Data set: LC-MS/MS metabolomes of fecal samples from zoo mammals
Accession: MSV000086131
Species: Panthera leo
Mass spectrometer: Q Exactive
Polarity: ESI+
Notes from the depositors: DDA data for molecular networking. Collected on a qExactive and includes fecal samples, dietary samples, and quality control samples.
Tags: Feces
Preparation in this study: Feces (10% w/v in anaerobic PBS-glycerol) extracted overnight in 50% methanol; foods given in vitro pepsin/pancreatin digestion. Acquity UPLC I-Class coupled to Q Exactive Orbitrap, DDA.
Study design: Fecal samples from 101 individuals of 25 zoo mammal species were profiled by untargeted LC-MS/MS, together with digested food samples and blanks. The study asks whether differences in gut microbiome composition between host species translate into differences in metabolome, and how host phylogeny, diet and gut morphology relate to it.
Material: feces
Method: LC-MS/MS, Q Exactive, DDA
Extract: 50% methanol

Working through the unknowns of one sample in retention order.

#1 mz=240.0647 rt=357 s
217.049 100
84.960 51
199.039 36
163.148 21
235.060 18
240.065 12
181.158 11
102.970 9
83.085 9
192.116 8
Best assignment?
Probably not a sample metabolite as such: calcium adduct ion, CaC8H14N3O3+.

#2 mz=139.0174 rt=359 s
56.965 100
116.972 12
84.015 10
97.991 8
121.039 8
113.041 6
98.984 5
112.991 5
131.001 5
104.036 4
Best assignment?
Probably not a sample metabolite as such: calcium adduct ion, CaC4H7N2O+.

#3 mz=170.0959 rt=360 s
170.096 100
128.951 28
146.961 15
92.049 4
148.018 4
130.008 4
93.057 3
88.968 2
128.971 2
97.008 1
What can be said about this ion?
Tentative composition C12H12N+.

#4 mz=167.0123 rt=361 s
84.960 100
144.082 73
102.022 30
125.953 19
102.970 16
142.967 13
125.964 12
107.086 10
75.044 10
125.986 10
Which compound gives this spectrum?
Probably not a sample metabolite as such: calcium adduct ion, CaC5H7N2O2+.

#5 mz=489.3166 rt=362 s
471.308 100 = C27H44NaO5+ (H2O lost)
427.318 80 = C26H44NaO3+ (CH2O3 lost)
489.318 80 = C27H46NaO6+ precursor
115.087 6
443.311 5
445.326 4
444.318 3
What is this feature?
C27H46NaO6+; most likely C27H46O6 as [M+Na]+. No structure assigned.
Possible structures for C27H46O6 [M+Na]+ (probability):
- CC(CCC(O)C(C)C(=O)O)C1CCC2C3C(O)CC4CC(O)CCC4(C)C3CC(O)C12C (0.07)
- CC(CCCC(C)(O)C(=O)O)C1CCC2C3C(O)CC4CC(O)CCC4(C)C3CC(O)C12C (0.05)
- not listed (0.88)

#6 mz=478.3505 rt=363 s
104.070 100 = C4H10NO2+
442.331 84 = C28H44NO3+ (2 H2O lost)
437.264 77
424.319 55 = C25H44O5+•
339.268 39
321.257 29
186.112 28 = C9H16NO3+
215.179 19 = C16H23+
86.060 11 = C4H8NO+
203.142 9 = C14H19O+
Annotation?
C28H48NO5+; most likely C28H47NO5 as [M+H]+. No structure assigned.
Possible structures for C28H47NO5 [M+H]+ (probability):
- CCOC(=O)CNC(=O)CCC(C)C1CCC2C3CCC4CC(O)CCC4(C)C3CC(O)C12C (0.06)
- gamma-aminobutyroursodeoxycholic acid, CC(CCC(=O)NCCCC(=O)O)C1CCC2C3C(O)CC4CC(O)CCC4(C)C3CCC12C (0.06)
- CCC(NC(=O)CCC(C)C1CCC2C3CCC4CC(O)CCC4(C)C3CC(O)C12C)C(=O)O (in silico) (0.03)
- not listed (0.85)

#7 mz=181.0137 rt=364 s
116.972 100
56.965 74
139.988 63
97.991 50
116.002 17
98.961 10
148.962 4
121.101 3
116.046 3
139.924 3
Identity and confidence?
Reads as inorganic or metal-containing ion.

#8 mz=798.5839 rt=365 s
355.263 100 = C24H35O2+
373.273 90 = C24H37O3+
337.252 25 = C24H33O+
391.283 15 = C24H39O4+
Annotation?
Tentatively 12-Ketolithocholic acid, CC(CCC(=O)O)C1CCC2C3CCC4CC(O)CCC4(C)C3CC(=O)C12C or a related isomer (C24H38O4, [2M+NH4]+). This ion alone may not settle the call.

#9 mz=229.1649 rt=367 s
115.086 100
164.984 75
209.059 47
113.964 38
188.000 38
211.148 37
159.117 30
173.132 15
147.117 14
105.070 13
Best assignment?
Ion formula C10H21N4O2+; adduct and structure open. A better scan would help confirm this.

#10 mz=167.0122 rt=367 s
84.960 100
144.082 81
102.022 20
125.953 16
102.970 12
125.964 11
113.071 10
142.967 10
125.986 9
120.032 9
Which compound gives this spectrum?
Probably not a sample metabolite as such: calcium adduct ion, CaC5H7N2O2+.

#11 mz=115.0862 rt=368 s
115.087 100 = C5H11N2O+ precursor
58.065 22 = C3H8N+ (C2H3NO lost)
87.092 14 = C4H11N2+ (CO lost)
56.050 3 = C3H6N+ (C2H5NO lost)
Best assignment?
[M+H]+ of C5H10N2O; best candidate, uncertain: 1,3-Dimethyl-2-imidazolidinone, CN1CCN(C)C1=O.
Possible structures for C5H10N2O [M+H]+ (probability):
- 1,3-Dimethyl-2-imidazolidinone, CN1CCN(C)C1=O (0.68)
- 1-methylpiperazin-2-one, CN1CCNCC1=O (0.07)
- not listed (0.25)

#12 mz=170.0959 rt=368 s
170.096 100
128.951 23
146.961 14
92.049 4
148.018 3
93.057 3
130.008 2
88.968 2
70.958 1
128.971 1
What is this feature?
Tentative composition C12H12N+.

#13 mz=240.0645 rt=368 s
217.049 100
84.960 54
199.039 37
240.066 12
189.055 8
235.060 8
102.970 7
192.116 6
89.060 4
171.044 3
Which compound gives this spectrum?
Probably not a sample metabolite as such: calcium adduct ion, CaC8H14N3O3+.

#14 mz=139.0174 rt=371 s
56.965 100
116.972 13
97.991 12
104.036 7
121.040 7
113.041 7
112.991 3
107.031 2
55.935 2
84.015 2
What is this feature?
Probably not a sample metabolite as such: calcium adduct ion, CaC4H7N2O+.

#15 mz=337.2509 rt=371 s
337.252 100 = C24H33O+ precursor
319.241 39 = C24H31+ (H2O lost)
209.132 20 = C16H17+
227.143 18 = C16H19O+
255.174 18 = C18H23O+ (C6H10 lost)
309.257 16 = C23H33+ (CO lost)
237.164 11 = C18H21+
293.225 9 = C22H29+ (C2H4O lost)
199.148 8 = C15H19+
145.101 8 = C11H13+
Identity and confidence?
Ion formula C24H33O+; adduct and structure open. A better scan would help confirm this.

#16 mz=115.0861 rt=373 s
115.087 100 = C5H11N2O+ precursor
58.065 20 = C3H8N+ (C2H3NO lost)
87.092 14 = C4H11N2+ (CO lost)
56.050 3 = C3H6N+ (C2H5NO lost)
Identity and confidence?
C5H11N2O+; most likely C5H10N2O as [M+H]+. No structure assigned.
Possible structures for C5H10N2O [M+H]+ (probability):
- 1,3-Dimethyl-2-imidazolidinone, CN1CCN(C)C1=O (0.34)
- 1-methylpiperazin-2-one, CN1CCNCC1=O (0.07)
- not listed (0.59)

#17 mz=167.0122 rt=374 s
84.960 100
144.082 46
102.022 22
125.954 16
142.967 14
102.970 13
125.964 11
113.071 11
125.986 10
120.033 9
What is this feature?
Probably not a sample metabolite as such: calcium adduct ion, CaC5H7N2O2+.

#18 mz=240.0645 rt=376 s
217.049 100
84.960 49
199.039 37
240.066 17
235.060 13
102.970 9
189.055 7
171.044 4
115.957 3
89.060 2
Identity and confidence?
Probably not a sample metabolite as such: calcium adduct ion, CaC8H14N3O3+.

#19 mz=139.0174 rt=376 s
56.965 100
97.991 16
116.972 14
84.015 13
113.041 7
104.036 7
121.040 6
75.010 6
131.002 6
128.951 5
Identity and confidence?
Probably not a sample metabolite as such: calcium adduct ion, CaC4H7N2O+.

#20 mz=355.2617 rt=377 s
355.263 100 = C24H35O2+ precursor
309.257 45 = C23H33+ (CH2O2 lost)
337.252 36 = C24H33O+ (H2O lost)
217.049 27
215.179 26 = C16H23+
147.117 20 = C11H15+
245.154 20 = C16H21O2+
145.101 18 = C11H13+
199.148 16 = C15H19+
109.101 16 = C8H13+
What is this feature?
C24H35O2+; most likely C24H38O4 as [M+H-2H2O]+. No structure assigned.
Possible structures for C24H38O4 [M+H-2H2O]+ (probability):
- 12-Ketolithocholic acid, CC(CCC(=O)O)C1CCC2C3CCC4CC(O)CCC4(C)C3CC(=O)C12C (0.25)
- not listed (0.75)

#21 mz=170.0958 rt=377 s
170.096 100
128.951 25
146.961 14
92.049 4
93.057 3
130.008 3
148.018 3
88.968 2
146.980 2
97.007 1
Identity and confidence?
Tentative composition C12H12N+.

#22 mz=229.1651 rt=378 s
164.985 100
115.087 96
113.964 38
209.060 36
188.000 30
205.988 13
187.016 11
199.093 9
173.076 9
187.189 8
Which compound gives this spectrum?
Ion formula C10H21N4O2+; adduct and structure open. A better scan would help confirm this. Some main peaks are unassigned, so the spectrum may be mixed.

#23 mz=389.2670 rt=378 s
325.252 100 = C23H33O+ (CH2O2 + H2O lost)
147.117 45 = C11H15+
353.247 35 = C24H33O2+ (2 H2O lost)
335.237 19 = C24H31O+ (3 H2O lost)
307.241 19 = C23H31+ (CH6O4 lost)
145.101 18 = C11H13+
371.258 16 = C24H35O3+ (H2O lost)
165.127 10 = C11H17O+
199.148 8 = C15H19+
231.174 7 = C16H23O+
Annotation?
[M+H]+ of C24H36O4; best candidate, uncertain: 3,12-Diketocholanic acid, CC(CCC(=O)O)C1CCC2C3CCC4CC(=O)CCC4(C)C3CC(=O)C12C.
Possible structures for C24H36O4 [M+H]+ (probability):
- 3,12-Diketocholanic acid, CC(CCC(=O)O)C1CCC2C3CCC4CC(=O)CCC4(C)C3CC(=O)C12C (0.65)
- 3,7-Diketocholanic acid, CC(CCC(=O)O)C1CCC2C3C(=O)CC4CC(=O)CCC4(C)C3CCC12C (0.04)
- not listed (0.31)

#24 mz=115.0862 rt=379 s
115.087 100 = C5H11N2O+ precursor
58.065 21 = C3H8N+ (C2H3NO lost)
87.092 14 = C4H11N2+ (CO lost)
56.050 3 = C3H6N+ (C2H5NO lost)
Which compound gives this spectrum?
[M+H]+ of C5H10N2O; best candidate, uncertain: 1,3-Dimethyl-2-imidazolidinone, CN1CCN(C)C1=O.
Possible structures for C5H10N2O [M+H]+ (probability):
- 1,3-Dimethyl-2-imidazolidinone, CN1CCN(C)C1=O (0.68)
- 1-methylpiperazin-2-one, CN1CCNCC1=O (0.07)
- not listed (0.25)

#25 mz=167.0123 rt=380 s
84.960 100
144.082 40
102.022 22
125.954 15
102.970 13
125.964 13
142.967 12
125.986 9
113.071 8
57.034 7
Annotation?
Probably not a sample metabolite as such: calcium adduct ion, CaC5H7N2O2+.

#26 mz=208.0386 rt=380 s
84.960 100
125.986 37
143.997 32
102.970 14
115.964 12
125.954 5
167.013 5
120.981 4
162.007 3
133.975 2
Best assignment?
Probably not a sample metabolite as such: calcium adduct ion, CaC7H10N3O2+.

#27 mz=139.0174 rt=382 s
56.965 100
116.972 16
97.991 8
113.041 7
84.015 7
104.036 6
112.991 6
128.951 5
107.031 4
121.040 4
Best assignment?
Probably not a sample metabolite as such: calcium adduct ion, CaC4H7N2O+.

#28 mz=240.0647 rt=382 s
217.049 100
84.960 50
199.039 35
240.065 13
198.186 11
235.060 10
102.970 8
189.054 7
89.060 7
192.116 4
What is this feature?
Probably not a sample metabolite as such: calcium adduct ion, CaC8H14N3O3+.

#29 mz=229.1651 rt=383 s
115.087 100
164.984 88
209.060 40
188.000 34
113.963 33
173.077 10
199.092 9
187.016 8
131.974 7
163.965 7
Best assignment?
Ion formula C10H21N4O2+; adduct and structure open. A better scan would help confirm this. Some main peaks are unassigned, so the spectrum may be mixed.

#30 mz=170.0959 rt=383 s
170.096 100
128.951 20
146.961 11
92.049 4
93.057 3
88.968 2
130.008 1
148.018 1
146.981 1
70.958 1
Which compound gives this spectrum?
Tentative composition C12H12N+.

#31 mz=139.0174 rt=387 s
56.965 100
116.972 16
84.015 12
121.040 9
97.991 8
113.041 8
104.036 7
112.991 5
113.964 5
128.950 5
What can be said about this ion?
Probably not a sample metabolite as such: calcium adduct ion, CaC4H7N2O+.

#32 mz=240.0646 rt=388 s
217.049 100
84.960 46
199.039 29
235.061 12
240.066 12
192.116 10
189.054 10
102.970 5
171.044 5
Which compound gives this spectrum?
Probably not a sample metabolite as such: calcium adduct ion, CaC8H14N3O3+.

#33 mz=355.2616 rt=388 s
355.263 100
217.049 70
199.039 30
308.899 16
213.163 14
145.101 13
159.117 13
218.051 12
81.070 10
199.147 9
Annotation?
C24H35O2+; most likely C24H38O4 as [M+H-2H2O]+. No structure assigned.

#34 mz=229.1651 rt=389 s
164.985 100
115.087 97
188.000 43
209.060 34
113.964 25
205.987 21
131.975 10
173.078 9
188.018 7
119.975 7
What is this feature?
Ion formula C10H21N4O2+; adduct and structure open. A better scan would help confirm this. Some main peaks are unassigned, so the spectrum may be mixed.
